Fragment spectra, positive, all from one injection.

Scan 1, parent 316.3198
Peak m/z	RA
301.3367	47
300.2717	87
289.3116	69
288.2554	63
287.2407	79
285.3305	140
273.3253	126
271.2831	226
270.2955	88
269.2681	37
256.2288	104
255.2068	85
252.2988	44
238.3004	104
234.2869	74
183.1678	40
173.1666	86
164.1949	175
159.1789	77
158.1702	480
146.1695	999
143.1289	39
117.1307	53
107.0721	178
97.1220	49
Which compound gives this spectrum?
Best ion formula, uncertain: C19H42NO2+. This scan alone may not settle the call. Some main peaks are unassigned, so the spectrum may be mixed. Retention 681 s.

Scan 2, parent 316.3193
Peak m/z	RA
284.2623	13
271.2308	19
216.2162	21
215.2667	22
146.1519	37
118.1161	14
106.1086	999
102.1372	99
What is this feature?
Best ion formula, uncertain: C19H42NO2+. This scan alone may not settle the call. Some main peaks are unassigned, so the spectrum may be mixed. Retention 682 s.

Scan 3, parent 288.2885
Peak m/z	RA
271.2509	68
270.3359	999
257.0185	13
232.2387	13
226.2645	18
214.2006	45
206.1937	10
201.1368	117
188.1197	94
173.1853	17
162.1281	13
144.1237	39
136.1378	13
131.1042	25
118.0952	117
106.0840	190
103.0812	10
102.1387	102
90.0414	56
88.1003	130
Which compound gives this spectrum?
Best ion formula, uncertain: C17H38NO2+. This scan alone may not settle the call. Some main peaks are unassigned, so the spectrum may be mixed. Retention 682 s.

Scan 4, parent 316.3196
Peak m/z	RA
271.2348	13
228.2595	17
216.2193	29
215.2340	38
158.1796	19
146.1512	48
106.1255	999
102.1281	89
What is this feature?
Best ion formula, uncertain: C19H42NO2+. This scan alone may not settle the call. Some main peaks are unassigned, so the spectrum may be mixed. Retention 683 s.

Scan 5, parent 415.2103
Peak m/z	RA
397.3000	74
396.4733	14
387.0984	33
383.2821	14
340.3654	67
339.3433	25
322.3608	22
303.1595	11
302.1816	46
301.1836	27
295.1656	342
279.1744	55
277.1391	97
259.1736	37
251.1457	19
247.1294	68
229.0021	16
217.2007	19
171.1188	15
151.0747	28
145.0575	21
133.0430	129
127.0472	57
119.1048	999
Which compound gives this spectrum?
Best ion formula, uncertain: C22H32NaO6+. This scan alone may not settle the call. Some main peaks are unassigned, so the spectrum may be mixed. Retention 683 s.

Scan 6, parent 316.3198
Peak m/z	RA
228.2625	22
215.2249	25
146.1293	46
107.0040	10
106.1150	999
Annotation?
Best ion formula, uncertain: C19H42NO2+. This scan alone may not settle the call. Some main peaks are unassigned, so the spectrum may be mixed. Retention 684 s.

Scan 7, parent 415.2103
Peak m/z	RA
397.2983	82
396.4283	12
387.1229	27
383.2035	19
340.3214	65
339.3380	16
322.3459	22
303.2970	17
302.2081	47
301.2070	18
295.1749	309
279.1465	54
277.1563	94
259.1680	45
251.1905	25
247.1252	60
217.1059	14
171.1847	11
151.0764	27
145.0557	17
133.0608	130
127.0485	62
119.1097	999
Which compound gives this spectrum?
Best ion formula, uncertain: C22H32NaO6+. This scan alone may not settle the call. Some main peaks are unassigned, so the spectrum may be mixed. Retention 684 s.

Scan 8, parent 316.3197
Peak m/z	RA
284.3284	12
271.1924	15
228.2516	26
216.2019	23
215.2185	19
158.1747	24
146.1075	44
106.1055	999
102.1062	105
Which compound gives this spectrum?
Best ion formula, uncertain: C19H42NO2+. This scan alone may not settle the call. Some main peaks are unassigned, so the spectrum may be mixed. Retention 685 s.

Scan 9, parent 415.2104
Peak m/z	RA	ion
397.3405	68
387.1367	27
383.0231	19
340.3926	52
322.3717	18
303.2332	20
302.2396	61
301.2651	26
295.1960	304
279.1897	46
277.1922	100
259.1492	42
251.2924	21
247.1282	76	C13H20NaO3+
217.2385	17
151.1150	30
145.0682	19
133.0794	127
127.0418	51
119.1057	999	C6H15O2+
Best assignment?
Best ion formula, uncertain: C22H32NaO6+. This scan alone may not settle the call. Retention 685 s.

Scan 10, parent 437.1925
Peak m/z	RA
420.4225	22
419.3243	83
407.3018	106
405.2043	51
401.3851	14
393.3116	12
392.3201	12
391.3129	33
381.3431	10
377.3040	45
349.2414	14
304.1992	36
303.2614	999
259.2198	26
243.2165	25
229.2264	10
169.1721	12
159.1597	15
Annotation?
Best ion formula, uncertain: C24H30NaO6+. This ion alone may not settle the call. Some main peaks are unassigned, so the spectrum may be mixed. Retention 685 s.

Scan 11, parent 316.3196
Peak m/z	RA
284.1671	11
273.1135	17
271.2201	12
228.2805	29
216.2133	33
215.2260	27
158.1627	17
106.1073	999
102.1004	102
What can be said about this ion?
Best ion formula, uncertain: C19H42NO2+. This scan alone may not settle the call. Some main peaks are unassigned, so the spectrum may be mixed. Retention 686 s.

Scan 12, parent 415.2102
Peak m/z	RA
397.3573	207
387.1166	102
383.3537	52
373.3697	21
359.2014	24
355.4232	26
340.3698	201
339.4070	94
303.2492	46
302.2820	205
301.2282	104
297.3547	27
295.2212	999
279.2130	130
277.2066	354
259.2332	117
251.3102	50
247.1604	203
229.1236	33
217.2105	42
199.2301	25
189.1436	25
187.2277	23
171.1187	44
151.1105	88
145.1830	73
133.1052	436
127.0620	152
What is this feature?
Best ion formula, uncertain: C24H31O6+. This scan alone may not settle the call. Some main peaks are unassigned, so the spectrum may be mixed. Retention 686 s.

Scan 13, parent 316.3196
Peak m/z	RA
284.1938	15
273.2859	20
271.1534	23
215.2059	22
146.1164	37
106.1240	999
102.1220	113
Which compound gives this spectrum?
Best ion formula, uncertain: C19H42NO2+. This scan alone may not settle the call. Some main peaks are unassigned, so the spectrum may be mixed. Retention 686 s.

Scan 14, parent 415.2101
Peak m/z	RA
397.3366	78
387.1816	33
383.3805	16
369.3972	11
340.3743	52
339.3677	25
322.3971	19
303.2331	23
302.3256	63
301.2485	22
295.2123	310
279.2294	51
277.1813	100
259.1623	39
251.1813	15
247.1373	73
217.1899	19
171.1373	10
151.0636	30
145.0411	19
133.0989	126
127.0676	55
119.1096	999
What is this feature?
Best ion formula, uncertain: C22H32NaO6+. This scan alone may not settle the call. Some main peaks are unassigned, so the spectrum may be mixed. Retention 687 s.

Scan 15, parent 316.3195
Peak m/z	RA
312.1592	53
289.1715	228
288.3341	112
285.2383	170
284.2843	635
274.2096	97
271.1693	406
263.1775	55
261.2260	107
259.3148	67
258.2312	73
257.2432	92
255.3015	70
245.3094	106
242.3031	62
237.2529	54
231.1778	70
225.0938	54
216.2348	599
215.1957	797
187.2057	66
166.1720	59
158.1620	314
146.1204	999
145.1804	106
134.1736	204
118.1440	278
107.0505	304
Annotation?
Best ion formula, uncertain: C19H42NO2+. This scan alone may not settle the call. Some main peaks are unassigned, so the spectrum may be mixed. Retention 687 s.

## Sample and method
Species: Homo sapiens
MS platform: LTQ Orbitrap Velos (Thermo Scientific)
Preparation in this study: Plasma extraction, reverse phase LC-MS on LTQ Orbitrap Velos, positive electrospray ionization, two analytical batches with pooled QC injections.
Material: maternal plasma
Dataset: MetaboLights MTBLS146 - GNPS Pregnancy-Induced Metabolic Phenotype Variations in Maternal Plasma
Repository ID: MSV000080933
